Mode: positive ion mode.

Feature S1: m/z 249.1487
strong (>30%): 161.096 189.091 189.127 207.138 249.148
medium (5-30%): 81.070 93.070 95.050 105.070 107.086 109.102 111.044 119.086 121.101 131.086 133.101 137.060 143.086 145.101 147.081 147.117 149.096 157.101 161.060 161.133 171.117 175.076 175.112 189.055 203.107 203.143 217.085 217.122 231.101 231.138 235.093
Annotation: Precursor loses H2O to 231.138, C2H2O to 207.138, C2H6O to 203.107, C2H4O2 to 189.127. Small ions: 171.117 C13H15+, 161.133 C12H17+, 161.096 C11H13O+, 149.096 C10H13O+, 147.117 C11H15+, 147.081 C10H11O+, 145.101 C11H13+, 143.086 C11H11+, 133.101 C10H13+, 131.086 C10H11+, 121.101 C9H13+, 119.086 C9H11+, 111.044 C6H7O2+, 109.102 C8H13+, 107.086 C8H11+, 105.070 C8H9+, 95.050 C6H7O+, 93.070 C7H9+, 81.070 C6H9+. Observed at 7.6 min.

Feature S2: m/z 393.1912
strong (>30%): 227.107 [C15H15O2+ (loss of C6H14O5)] 255.138 [C17H19O2+ (loss of C4H10O5)] 273.112 [C16H17O4+ (loss of C5H12O3)] 301.107 301.143 315.159 333.133 [C18H21O6+ (loss of C3H8O)] 375.183 393.191 [C21H29O7+ precursor]
medium (5-30%): 95.086 [C7H11+] 107.086 [C8H11+] 159.080 [C11H11O+] 171.117 [C13H15+] 185.097 [C13H13O+] 199.111 213.092 [C14H13O2+ (loss of C7H16O5)] 213.128 [C15H17O+ (loss of C6H12O6)] 229.122 [C15H17O2+ (loss of C6H12O5)] 231.100 241.087 241.122 [C16H17O2+ (loss of C5H12O5)] 245.116 255.101 259.133 269.117 269.153 273.147 283.133 [C18H19O3+ (loss of C3H10O4)] 287.128 [C17H19O4+ (loss of C4H10O3)] 315.122 319.154 [C18H23O5+ (loss of C3H6O2)] 333.168 343.153 347.186 [C20H27O5+ (loss of CH2O2)] 361.125 361.169
Annotation: Likely formula C21H28O7 ([M+H]+, ion C21H29O7+). (p = 0.86). Observed at 7.6 min.

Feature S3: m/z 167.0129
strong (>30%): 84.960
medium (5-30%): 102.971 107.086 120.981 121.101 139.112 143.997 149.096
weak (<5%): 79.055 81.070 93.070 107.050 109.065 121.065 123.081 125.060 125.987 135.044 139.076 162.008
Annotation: Likely inorganic or metal-containing ion. (p = 0.80). Observed at 7.7 min.

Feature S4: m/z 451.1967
strong (>30%): 83.050 [C5H7O+] 93.070 [C7H9+] 105.070 [C8H9+] 107.086 [C8H11+] 109.065 [C7H9O+] 119.086 [C9H11+] 121.102 [C9H13+] 135.081 [C9H11O+] 145.102 [C11H13+] 147.081 [C10H11O+] 163.076 [C10H11O2+] 173.096 [C12H13O+] 225.092 [C15H13O2+] 225.127 229.123 [C15H17O2+] 241.123 [C16H17O2+] 243.102 [C15H15O3+] 253.122 [C17H17O2+ (loss of C6H14O7)] 257.117 271.132 281.117 281.153 285.148 295.133 299.128 [C18H19O4+ (loss of C5H12O5)] 313.107 313.143 327.159 [C20H23O4+ (loss of C3H8O5)] 331.155 [C19H23O5+ (loss of C4H8O4)] 341.139 [C20H21O5+ (loss of C3H10O4)] 355.153 359.149 [C20H23O6+ (loss of C3H8O3)] 373.165 [C21H25O6+ (loss of C2H6O3)] 391.179 401.158 419.172 [C22H27O8+ (loss of CH4O)]
Annotation: Ion formula probably C23H31O9+. (p = 0.60). Observed at 7.7 min.

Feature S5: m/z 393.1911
strong (>30%): 315.159 393.190 [C21H29O7+ precursor]
medium (5-30%): 135.081 [C9H11O+] 173.097 [C12H13O+] 185.097 [C13H13O+] 189.091 [C12H13O2+] 203.107 [C13H15O2+ (loss of C8H14O5)] 213.092 [C14H13O2+ (loss of C7H16O5)] 213.128 [C15H17O+ (loss of C6H12O6)] 215.107 [C14H15O2+ (loss of C7H14O5)] 227.108 [C15H15O2+ (loss of C6H14O5)] 229.123 [C15H17O2+ (loss of C6H12O5)] 231.101 241.123 [C16H17O2+ (loss of C5H12O5)] 245.116 255.101 255.138 [C17H19O2+ (loss of C4H10O5)] 259.096 259.133 269.117 269.153 273.114 [C16H17O4+ (loss of C5H12O3)] 273.146 283.132 287.128 287.164 297.148 301.107 301.143 315.123 [C18H19O5+ (loss of C3H10O2)] 333.136 333.168 343.153 361.130 361.166 [C20H25O6+ (loss of CH4O)] 375.183
Annotation: Likely formula C21H28O7 ([M+H]+, ion C21H29O7+). (p = 0.87). Observed at 7.8 min.

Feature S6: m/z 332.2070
strong (>30%): 205.123 [C13H17O2+ (loss of C3H13NO4)] 233.117 [C14H17O3+ (loss of C2H13NO3)] 265.144 [C15H21O4+ (loss of CH9NO2)]
medium (5-30%): 69.070 [C5H9+] 70.066 81.071 [C6H9+] 95.086 [C7H11+] 109.065 [C7H9O+] 109.101 [C8H13+] 119.086 [C9H11+] 125.060 [C7H9O2+] 149.060 [C9H9O2+ (loss of C7H21NO4)] 169.101 [C13H13+ (loss of C3H17NO6)] 176.143 [C12H18N+ (loss of C4H12O6)] 187.112 [C13H15O+ (loss of C3H15NO5)] 191.106 212.114 [C7H18NO6+ (loss of C9H12)] 215.107 [C14H15O2+ (loss of C2H15NO4)] 226.130 [C8H20NO6+ (loss of C8H10)] 251.128 [C14H19O4+ (loss of C2H11NO2)] 255.123 [C13H19O5+ (loss of C3H11NO)] 258.116 258.156 272.098 272.132 272.169 276.232 283.118 286.149 294.243 300.088 300.126 314.102 314.144 314.180 314.247
Annotation: Likely formula C16H26O6 ([M+NH4]+, ion C16H30NO6+). (p = 0.90). Observed at 7.9 min.

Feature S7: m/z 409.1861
strong (>30%): 409.185 [C21H29O8+ precursor]
medium (5-30%): 81.071 [C6H9+] 83.050 [C5H7O+] 93.070 [C7H9+] 95.086 [C7H11+] 107.086 [C8H11+] 109.065 [C7H9O+] 119.085 [C9H11+] 133.101 [C10H13+] 135.081 [C9H11O+] 163.075 [C10H11O2+] 173.097 [C12H13O+] 185.096 [C13H13O+] 187.076 [C12H11O2+] 203.107 [C13H15O2+] 211.112 [C15H15O+ (loss of C6H14O7)] 215.106 [C14H15O2+ (loss of C7H14O6)] 225.093 229.086 [C14H13O3+ (loss of C7H16O5)] 229.123 [C15H17O2+ (loss of C6H12O6)] 239.108 243.101 243.139 [C16H19O2+ (loss of C5H10O6)] 253.124 257.116 271.133 [C17H19O3+ (loss of C4H10O5)] 285.113 285.149 [C18H21O3+ (loss of C3H8O5)] 299.128 313.144 [C19H21O4+ (loss of C2H8O4)] 317.138 331.154 [C19H23O5+ (loss of C2H6O3)] 349.166 [C19H25O6+ (loss of C2H4O2)] 359.149 [C20H23O6+ (loss of CH6O2)] 377.162 [C20H25O7+ (loss of CH4O)] 391.179
Annotation: Ion formula probably C21H29O8+. (p = 0.84). Observed at 8.0 min.

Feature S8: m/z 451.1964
strong (>30%): 451.196 [C23H31O9+ precursor]
medium (5-30%): 81.070 [C6H9+] 83.050 [C5H7O+] 107.086 [C8H11+] 109.066 [C7H9O+] 119.086 [C9H11+] 121.101 [C9H13+] 123.081 [C8H11O+] 133.101 [C10H13+] 135.081 [C9H11O+] 149.096 [C10H13O+] 173.096 [C12H13O+] 175.112 [C12H15O+] 187.112 [C13H15O+] 211.112 [C15H15O+] 215.106 229.122 [C15H17O2+] 239.106 253.122 [C17H17O2+ (loss of C6H14O7)] 267.138 271.133 [C17H19O3+ (loss of C6H12O6)] 281.116 285.112 295.133 299.127 313.143 327.122 327.160 [C20H23O4+ (loss of C3H8O5)] 331.154 [C19H23O5+ (loss of C4H8O4)] 341.138 355.153 359.152 373.167 391.177 [C21H27O7+ (loss of C2H4O2)] 401.157 419.167
Annotation: Composition C23H31O9+; not identified further. (p = 0.99). Observed at 8.0 min.

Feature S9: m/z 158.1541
strong (>30%): 102.092 [C5H12NO+ (loss of C4H8)] 158.154 [C9H20NO+ precursor]
medium (5-30%): 57.071 [C4H9+ (loss of C5H11NO)] 95.050 125.003
weak (<5%): 53.039 78.997 88.076 97.008 105.045 106.992 116.107 141.001 143.082 148.019
Annotation: Likely formula C9H19NO ([M+H]+, ion C9H20NO+). (p = 0.81). Observed at 8.2 min.

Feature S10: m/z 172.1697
strong (>30%): 172.170 [C10H22NO+ precursor]
medium (5-30%): 60.045 [C2H6NO+ (loss of C8H16)] 116.107 [C6H14NO+ from *N(CCCC)C(C)=O] 130.159 [C8H20N+ (loss of C2H2O)]
weak (<5%): 57.071 [C4H9+ from *CCCC] 74.097 [C4H12N+ (loss of C6H10O)]
Annotation: Likely N,N-Dibutylacetamide, CCCCN(CCCC)C(C)=O (C10H21NO, [M+H]+). (p = 0.71). Observed at 8.2 min.
Candidates for C10H21NO [M+H]+, with the chance of each: N,N-Dibutylacetamide, CCCCN(CCCC)C(C)=O: 0.71 | not listed: 0.29

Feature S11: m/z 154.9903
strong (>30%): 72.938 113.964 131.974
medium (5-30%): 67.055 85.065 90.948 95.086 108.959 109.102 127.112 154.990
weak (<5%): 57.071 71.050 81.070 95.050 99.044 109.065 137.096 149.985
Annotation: Likely inorganic or metal-containing ion. (p = 0.80). Observed at 8.2 min.

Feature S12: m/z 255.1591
strong (>30%): 107.086 [C8H11+ (loss of C6H12O4)] 115.039 [C5H7O3+ (loss of C9H16O)] 135.081 [C9H11O+ (loss of C5H12O3)] 163.076 167.143 [C11H19O+ (loss of C3H4O3)] 195.102 [C11H15O3+ (loss of C3H8O)] 195.138 [C12H19O2+ (loss of C2H4O2)]
medium (5-30%): 57.071 [C4H9+ (loss of C10H14O4)] 69.071 [C5H9+ (loss of C9H14O4)] 81.071 [C6H9+ (loss of C8H14O4)] 93.070 [C7H9+ (loss of C7H14O4)] 95.086 [C7H11+ (loss of C7H12O4)] 109.102 [C8H13+ (loss of C6H10O4)] 111.081 [C7H11O+ (loss of C7H12O3)] 119.086 [C9H11+ (loss of C5H12O4)] 121.065 [C8H9O+ (loss of C6H14O3)] 121.101 [C9H13+ (loss of C5H10O4)] 125.060 [C7H9O2+ (loss of C7H14O2)] 125.096 [C8H13O+ (loss of C6H10O3)] 135.117 [C10H15+ (loss of C4H8O4)] 139.075 [C8H11O2+ (loss of C6H12O2)] 149.096 [C10H13O+ (loss of C4H10O3)] 149.133 [C11H17+ (loss of C3H6O4)] 167.107 [C10H15O2+ (loss of C4H8O2)] 177.091 [C11H13O2+ (loss of C3H10O2)] 177.128 [C12H17O+ (loss of C2H6O3)] 181.086 [C10H13O3+ (loss of C4H10O)] 191.070 195.081 195.118 197.096 209.133 223.096 223.131 227.107 237.146
Annotation: Ion formula probably C14H23O4+. (p = 0.85). Observed at 8.3 min.

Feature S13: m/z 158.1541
strong (>30%): 102.092 [C5H12NO+ (loss of C4H8)] 158.154 [C9H20NO+ precursor]
medium (5-30%): 57.071 [C4H9+ (loss of C5H11NO)] 97.008 125.003
weak (<5%): 78.997 88.076 95.050 95.086 98.061 106.992 116.107 134.973 141.001 143.083 148.019
Annotation: Likely formula C9H19NO ([M+H]+, ion C9H20NO+). (p = 0.83). Observed at 8.3 min.

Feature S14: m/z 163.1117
strong (>30%): 79.055 [C6H7+ (loss of C5H8O)] 135.117 [C10H15+ (loss of CO)] 140.030 163.112 [C11H15O+ precursor]
medium (5-30%): 67.055 [C5H7+ (loss of C6H8O)] 69.071 [C5H9+ (loss of C6H6O)] 81.070 [C6H9+ (loss of C5H6O)] 85.065 [C5H9O+ (loss of C6H6)] 91.055 [C7H7+ (loss of C4H8O)] 93.070 [C7H9+ (loss of C4H6O)] 97.065 [C6H9O+ (loss of C5H6)] 105.034 [C7H5O+ (loss of C4H10)] 105.070 [C8H9+ (loss of C3H6O)] 107.086 [C8H11+ (loss of C3H4O)] 117.070 [C9H9+ (loss of C2H6O)] 119.086 [C9H11+ (loss of C2H4O)] 121.065 [C8H9O+ (loss of C3H6)] 121.101 [C9H13+ (loss of C2H2O)] 135.081 [C9H11O+ (loss of C2H4)] 145.101 [C11H13+ (loss of H2O)]
weak (<5%): 55.019 [C3H3O+ (loss of C8H12)] 55.055 69.034 83.050 [C5H7O+ (loss of C6H8)] 95.050 [C6H7O+ (loss of C5H8)] 95.086 [C7H11+ (loss of C4H4O)] 107.050 [C7H7O+ (loss of C4H8)] 109.065 122.019 130.078 131.049 133.101 135.044 138.035 139.982 145.065
Annotation: Composition C11H15O+; not identified further. (p = 1.00). Observed at 8.3 min.

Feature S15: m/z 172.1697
strong (>30%): 172.170 [C10H22NO+ precursor]
medium (5-30%): 60.045 [C2H6NO+ (loss of C8H16)] 116.107 [C6H14NO+ from *N(CCCC)C(C)=O] 130.159 [C8H20N+ (loss of C2H2O)]
weak (<5%): 57.071 [C4H9+ from *CCCC] 74.097 [C4H12N+ (loss of C6H10O)] 84.089 148.977
Annotation: Likely N,N-Dibutylacetamide, CCCCN(CCCC)C(C)=O (C10H21NO, [M+H]+). (p = 0.71). Observed at 8.3 min.
Candidates for C10H21NO [M+H]+, with the chance of each: N,N-Dibutylacetamide, CCCCN(CCCC)C(C)=O: 0.71 | not listed: 0.29

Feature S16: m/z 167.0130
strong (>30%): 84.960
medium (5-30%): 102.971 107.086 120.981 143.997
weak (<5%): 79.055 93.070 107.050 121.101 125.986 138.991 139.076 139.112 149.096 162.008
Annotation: Likely inorganic or metal-containing ion. (p = 0.80). Observed at 8.4 min.

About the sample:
Source given for the study: dissolved organic matter
MS platform: Q Exactive Plus
Preparation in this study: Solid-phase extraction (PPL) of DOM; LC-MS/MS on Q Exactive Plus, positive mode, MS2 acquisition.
Material: dissolved organic matter, PPL extract
Title: NIOZ data for DOM interlaboratory study
Accession: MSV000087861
